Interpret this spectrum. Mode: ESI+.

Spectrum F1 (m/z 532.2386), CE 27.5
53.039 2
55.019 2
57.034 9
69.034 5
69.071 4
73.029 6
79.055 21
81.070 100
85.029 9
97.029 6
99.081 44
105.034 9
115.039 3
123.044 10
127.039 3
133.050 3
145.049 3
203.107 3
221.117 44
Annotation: Formula candidates: C24H38NO12+ (score 0.82, explains 91%). Top candidate: [M+NH4]+ of C24H34O12. Assuming C24H38NO12+: main product ions: 221.117 C13H17O3+, 123.044 C7H7O2+, 105.034 C7H5O+, 99.081 C6H11O+, 97.029 C5H5O2+, 85.029 C4H5O2+, 81.070 C6H9+, 79.055 C6H7+, 73.029 C3H5O2+, 69.034 C4H5O+, 57.034 C3H5O+.

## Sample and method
Organism listed for the study: Hypericum longistylum
Mass spectrometer: Q Exactive
Data set: Reference metabolome of Hypericum longistylum, several tissues, redundant spectra removed
